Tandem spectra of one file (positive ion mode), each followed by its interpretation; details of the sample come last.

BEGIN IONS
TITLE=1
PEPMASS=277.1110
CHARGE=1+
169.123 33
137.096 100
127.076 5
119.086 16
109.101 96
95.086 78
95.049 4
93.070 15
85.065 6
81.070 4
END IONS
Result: Tentative composition C12H21O5S+. Retention time: 5.9 min.
Annotated peaks: 169.123 = C10H17O2+ (C2H4O3S lost) | 137.096 = C9H13O+ (C3H8O4S lost) | 127.076 = C7H11O2+ (C5H10O3S lost) | 119.086 = C9H11+ (C3H10O5S lost) | 109.101 = C8H13+ (C4H8O5S lost) | 95.086 = C7H11+ (C5H10O5S lost) | 95.049 = C6H7O+ (C6H14O4S lost) | 93.070 = C7H9+ (C5H12O5S lost) | 85.065 = C5H9O+ (C7H12O4S lost) | 81.070 = C6H9+ (C6H12O5S lost)

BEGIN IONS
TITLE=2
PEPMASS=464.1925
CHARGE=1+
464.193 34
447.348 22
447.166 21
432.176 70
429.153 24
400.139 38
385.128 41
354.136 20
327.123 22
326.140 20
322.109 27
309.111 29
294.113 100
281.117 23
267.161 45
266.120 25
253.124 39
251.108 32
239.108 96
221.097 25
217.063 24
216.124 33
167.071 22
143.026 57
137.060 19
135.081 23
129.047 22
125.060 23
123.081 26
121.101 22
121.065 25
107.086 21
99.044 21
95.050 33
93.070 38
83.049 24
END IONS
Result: Mass differences fit NH3 to 447.166. By mass alone: 167.071 C9H11O3+, 135.081 C9H11O+, 125.060 C7H9O2+, 123.081 C8H11O+, 121.101 C9H13+, 121.065 C8H9O+, 107.086 C8H11+, 99.044 C5H7O2+, 95.050 C6H7O+, 93.070 C7H9+, 83.049 C5H7O+. No formula scored well. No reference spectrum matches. Retention time: 6.0 min.

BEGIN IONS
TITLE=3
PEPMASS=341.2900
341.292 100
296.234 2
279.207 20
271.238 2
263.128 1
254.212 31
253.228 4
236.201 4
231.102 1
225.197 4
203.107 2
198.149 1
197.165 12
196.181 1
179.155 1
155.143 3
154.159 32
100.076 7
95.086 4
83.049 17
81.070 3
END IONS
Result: Likely formula C18H36N4O2 ([M+H]+, ion C18H37N4O2+). Retention time: 6.1 min.
Annotated peaks: 341.292 = precursor | 296.234 = C16H30N3O2+ (C2H7N lost) | 271.238 = C15H31N2O2+ (C3H6N2 lost) | 254.212 = C15H28NO2+ (C3H9N3 lost) | 253.228 = C15H29N2O+ (C3H8N2O lost) | 236.201 = C15H26NO+ (C3H11N3O lost) | 225.197 = C13H25N2O+ (C5H12N2O lost) | 198.149 = C11H20NO2+ (C7H17N3 lost) | 197.165 = C11H21N2O+ (C7H16N2O lost) | 196.181 = C11H22N3+ (C7H15NO2 lost) | 179.155 = C11H19N2+ (C7H18N2O2 lost) | 155.143 = C10H19O+ (C8H18N4O lost) | 154.159 = C10H20N+ (C8H17N3O2 lost) | 100.076 = C5H10NO+ | 95.086 = C7H11+ | 83.049 = C5H7O+ | 81.070 = C6H9+

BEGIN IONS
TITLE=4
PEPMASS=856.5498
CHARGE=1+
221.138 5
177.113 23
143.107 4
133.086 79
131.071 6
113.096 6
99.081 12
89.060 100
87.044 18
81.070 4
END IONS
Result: Tentative composition C38H82NO19+. Retention time: 6.0 min.
Structure candidates for C38H78O19 [M+NH4]+, most likely first: 8% CCC(CO)(COCCOCCOCCOCCOCCOCCOCCOCCO)COCCOCCOCCOCCOCCOCCOCCOCCO (in silico) | 4% OCCOCCOCCOCCOCCOCCOCCOCCOCCCCOCCOCCOCCOCCOCCOCCOCCOCCOCCO | 88% something else
Annotated peaks: 221.138 = C10H21O5+ | 177.113 = C8H17O4+ | 143.107 = C8H15O2+ | 133.086 = C6H13O3+ | 131.071 = C6H11O3+ | 113.096 = C7H13O+ | 99.081 = C6H11O+ | 89.060 = C4H9O2+ | 87.044 = C4H7O2+ | 81.070 = C6H9+

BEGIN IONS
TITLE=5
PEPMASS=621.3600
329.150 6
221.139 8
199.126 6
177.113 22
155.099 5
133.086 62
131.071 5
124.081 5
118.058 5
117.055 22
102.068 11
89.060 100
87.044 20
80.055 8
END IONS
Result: By mass alone: 133.086 C6H13O3+, 117.055 C5H9O3+, 89.060 C4H9O2+, 87.044 C4H7O2+. Ranked ion formulas (unconfirmed): C29H53N2O12+ (score 0.32, explains 77%). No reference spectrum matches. Retention time: 5.9 min.

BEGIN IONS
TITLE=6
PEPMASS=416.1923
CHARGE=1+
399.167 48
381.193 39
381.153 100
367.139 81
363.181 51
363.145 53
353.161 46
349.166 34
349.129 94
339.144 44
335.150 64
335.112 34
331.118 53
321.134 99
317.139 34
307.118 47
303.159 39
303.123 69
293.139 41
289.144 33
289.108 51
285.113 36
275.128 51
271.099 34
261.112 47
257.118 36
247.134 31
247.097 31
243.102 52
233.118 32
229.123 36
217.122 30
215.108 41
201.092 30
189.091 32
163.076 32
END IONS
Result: Likely formula C19H26O9 ([M+NH4]+, ion C19H30NO9+). Retention time: 6.0 min.
Annotated peaks: 399.167 = C19H27O9+ (NH3 lost) | 367.139 = C18H23O8+ (CH7NO lost) | 363.145 = C19H23O7+ (2 H2O + NH3 lost) | 353.161 = C18H25O7+ (CH5NO2 lost) | 349.129 = C18H21O7+ (CH9NO2 lost) | 339.144 = C17H23O7+ (C2H7NO2 lost) | 335.150 = C18H23O6+ (CH7NO3 lost) | 335.112 = C17H19O7+ (C2H11NO2 lost) | 331.118 = C18H19O6+ (CH11NO3 lost) | 321.134 = C17H21O6+ (C2H9NO3 lost) | 317.139 = C18H21O5+ (CH9NO4 lost) | 307.118 = C16H19O6+ (C3H11NO3 lost) | 303.159 = C18H23O4+ (CH7NO5 lost) | 303.123 = C17H19O5+ (C2H11NO4 lost) | 293.139 = C16H21O5+ (C3H9NO4 lost) | 289.144 = C17H21O4+ (C2H9NO5 lost) | 289.108 = C16H17O5+ (C3H13NO4 lost) | 285.113 = C17H17O4+ (C2H13NO5 lost) | 275.128 = C16H19O4+ (C3H11NO5 lost) | 257.118 = C16H17O3+ (C3H13NO6 lost) | 247.134 = C15H19O3+ (C4H11NO6 lost) | 233.118 = C14H17O3+ (C5H13NO6 lost) | 217.122 = C14H17O2+ (C5H13NO7 lost) | 215.108 = C14H15O2+ | 201.092 = C13H13O2+ | 189.091 = C12H13O2+ | 163.076 = C10H11O2+

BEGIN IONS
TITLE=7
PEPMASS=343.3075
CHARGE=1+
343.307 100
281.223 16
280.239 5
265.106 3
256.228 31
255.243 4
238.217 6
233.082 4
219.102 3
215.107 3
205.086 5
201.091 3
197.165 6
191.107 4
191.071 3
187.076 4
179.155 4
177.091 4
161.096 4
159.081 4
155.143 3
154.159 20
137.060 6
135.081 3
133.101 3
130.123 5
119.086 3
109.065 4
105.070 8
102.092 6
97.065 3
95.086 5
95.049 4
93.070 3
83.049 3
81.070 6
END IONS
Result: By mass alone: 154.159 C10H20N+, 137.060 C8H9O2+, 135.081 C9H11O+, 133.101 C10H13+, 130.123 C7H16NO+, 119.086 C9H11+, 109.065 C7H9O+, 105.070 C8H9+, 102.092 C5H12NO+, 97.065 C6H9O+, 95.086 C7H11+, 95.049 C6H7O+, 93.070 C7H9+, 83.049 C5H7O+, 81.070 C6H9+. Ranked ion formulas (unconfirmed): C18H39N4O2+ (score 0.28, explains 84%). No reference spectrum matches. Retention time: 6.1 min.

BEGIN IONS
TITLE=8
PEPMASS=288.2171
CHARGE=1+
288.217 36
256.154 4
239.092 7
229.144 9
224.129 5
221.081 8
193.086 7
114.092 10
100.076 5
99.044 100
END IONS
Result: Tentative composition C15H30NO4+. Retention time: 6.1 min.
Annotated peaks: 288.217 = precursor | 229.144 = C12H21O4+ (C3H9N lost) | 114.092 = C6H12NO+ (C9H18O3 lost) | 100.076 = C5H10NO+ (C10H20O3 lost) | 99.044 = C5H7O2+ (C10H23NO2 lost)

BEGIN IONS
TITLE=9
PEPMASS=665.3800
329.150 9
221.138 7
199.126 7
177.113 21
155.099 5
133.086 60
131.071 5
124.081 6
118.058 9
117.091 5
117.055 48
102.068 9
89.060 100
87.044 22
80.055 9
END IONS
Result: Tentatively COC(=O)COCCOCCOCCOCCOCCOCCOCCOCCOCCOCCOCCOCC(=O)OC or a related isomer (C28H54O16, [M+NH4]+). Likely class: Carboxylic acids and derivatives. What was isolated is the M+1 isotope of that ion. Retention time: 6.0 min.

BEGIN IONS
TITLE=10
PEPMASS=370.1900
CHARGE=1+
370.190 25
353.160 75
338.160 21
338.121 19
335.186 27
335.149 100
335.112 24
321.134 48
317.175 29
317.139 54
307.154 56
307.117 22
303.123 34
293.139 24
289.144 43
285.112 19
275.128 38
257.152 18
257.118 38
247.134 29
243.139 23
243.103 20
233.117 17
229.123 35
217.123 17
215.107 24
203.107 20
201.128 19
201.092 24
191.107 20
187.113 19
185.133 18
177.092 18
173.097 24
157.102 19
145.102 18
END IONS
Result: Probably not a sample metabolite as such: calcium adduct ion, CaC17H32NO5+. Retention time: 6.0 min.

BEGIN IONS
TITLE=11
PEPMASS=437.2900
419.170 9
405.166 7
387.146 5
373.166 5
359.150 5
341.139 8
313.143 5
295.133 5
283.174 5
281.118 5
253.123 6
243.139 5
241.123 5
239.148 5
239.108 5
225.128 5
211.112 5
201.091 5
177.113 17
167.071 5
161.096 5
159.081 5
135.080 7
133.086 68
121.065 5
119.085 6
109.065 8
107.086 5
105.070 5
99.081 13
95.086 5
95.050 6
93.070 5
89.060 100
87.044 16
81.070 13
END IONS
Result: Tentative composition C25H41O6+. This scan alone may not settle the call. Retention time: 6.0 min.
Annotated peaks: 239.108 = C16H15O2+ (C9H26O4 lost) | 225.128 = C16H17O+ | 211.112 = C15H15O+ | 201.091 = C13H13O2+ | 167.071 = C9H11O3+ | 161.096 = C11H13O+ | 159.081 = C11H11O+ | 135.080 = C9H11O+ | 121.065 = C8H9O+ | 119.085 = C9H11+ | 109.065 = C7H9O+ | 107.086 = C8H11+ | 105.070 = C8H9+ | 99.081 = C6H11O+ | 95.086 = C7H11+ | 95.050 = C6H7O+ | 93.070 = C7H9+ | 87.044 = C4H7O2+ | 81.070 = C6H9+

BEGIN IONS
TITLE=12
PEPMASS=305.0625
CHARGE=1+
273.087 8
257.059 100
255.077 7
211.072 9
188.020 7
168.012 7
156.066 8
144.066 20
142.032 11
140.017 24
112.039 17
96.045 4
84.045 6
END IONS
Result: Tentative composition C11H17N2O4S2+. This scan alone may not settle the call. Retention time: 6.0 min.
Annotated peaks: 257.059 = C10H13N2O4S+ (CH4S lost) | 211.072 = C9H11N2O4+ (C2H6S2 lost) | 188.020 = C7H10NOS2+ (C4H7NO3 lost) | 168.012 = C7H6NO2S+ (C4H11NO2S lost) | 156.066 = C7H10NO3+ (C4H7NOS2 lost) | 144.066 = C6H10NO3+ (C5H7NOS2 lost) | 142.032 = C6H8NOS+ (C5H9NO3S lost) | 140.017 = C6H6NOS+ (C5H11NO3S lost) | 112.039 = C5H6NO2+ (C6H11NO2S2 lost) | 96.045 = C5H6NO+ | 84.045 = C4H6NO+

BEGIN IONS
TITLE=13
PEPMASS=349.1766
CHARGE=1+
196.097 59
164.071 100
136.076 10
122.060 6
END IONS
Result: Tentative composition C18H25N2O5+. Retention time: 6.1 min.
Annotated peaks: 196.097 = C10H14NO3+ (C8H11NO2 lost) | 164.071 = C9H10NO2+ (C9H15NO3 lost) | 136.076 = C8H10NO+ | 122.060 = C7H8NO+

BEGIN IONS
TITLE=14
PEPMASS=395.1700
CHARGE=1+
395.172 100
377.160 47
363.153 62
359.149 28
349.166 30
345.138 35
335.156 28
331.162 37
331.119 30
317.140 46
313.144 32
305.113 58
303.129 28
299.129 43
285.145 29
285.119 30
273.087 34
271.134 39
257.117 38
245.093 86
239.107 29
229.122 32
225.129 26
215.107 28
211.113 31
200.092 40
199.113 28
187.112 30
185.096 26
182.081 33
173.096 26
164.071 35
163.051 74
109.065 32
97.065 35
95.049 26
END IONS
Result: Likely formula C20H26O8 ([M+H]+, ion C20H27O8+). This scan alone may not settle the call. Retention time: 6.0 min.
Annotated peaks: 395.172 = precursor | 377.160 = C20H25O7+ (H2O lost) | 359.149 = C20H23O6+ (2 H2O lost) | 349.166 = C19H25O6+ (CH2O2 lost) | 331.119 = C18H19O6+ (C2H8O2 lost) | 317.140 = C18H21O5+ (C2H6O3 lost) | 313.144 = C19H21O4+ (CH6O4 lost) | 299.129 = C18H19O4+ (C2H8O4 lost) | 271.134 = C17H19O3+ (C3H8O5 lost) | 257.117 = C16H17O3+ (C4H10O5 lost) | 229.122 = C15H17O2+ (C5H10O6 lost) | 225.129 = C16H17O+ (C4H10O7 lost) | 215.107 = C14H15O2+ (C6H12O6 lost) | 211.113 = C15H15O+ (C5H12O7 lost) | 199.113 = C14H15O+ (C6H12O7 lost) | 187.112 = C13H15O+ | 185.096 = C13H13O+ | 173.096 = C12H13O+ | 109.065 = C7H9O+ | 97.065 = C6H9O+ | 95.049 = C6H7O+

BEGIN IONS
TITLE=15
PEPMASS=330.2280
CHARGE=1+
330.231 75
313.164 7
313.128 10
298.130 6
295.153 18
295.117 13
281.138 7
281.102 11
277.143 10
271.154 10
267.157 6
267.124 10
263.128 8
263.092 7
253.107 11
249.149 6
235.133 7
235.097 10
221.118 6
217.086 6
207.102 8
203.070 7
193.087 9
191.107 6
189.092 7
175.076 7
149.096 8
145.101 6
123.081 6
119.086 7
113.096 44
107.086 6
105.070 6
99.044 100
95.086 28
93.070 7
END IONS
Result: Mass differences fit C3H9N to 271.154. By mass alone: 123.081 C8H11O+, 119.086 C9H11+, 113.096 C7H13O+, 107.086 C8H11+, 105.070 C8H9+, 99.044 C5H7O2+, 95.086 C7H11+, 93.070 C7H9+. Ranked ion formulas (unconfirmed): C17H32NO5+ (score 0.23, explains 45%). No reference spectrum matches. Retention time: 6.0 min.

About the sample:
Source given for the study: environmental samples
MS platform: Q Exactive
Sample: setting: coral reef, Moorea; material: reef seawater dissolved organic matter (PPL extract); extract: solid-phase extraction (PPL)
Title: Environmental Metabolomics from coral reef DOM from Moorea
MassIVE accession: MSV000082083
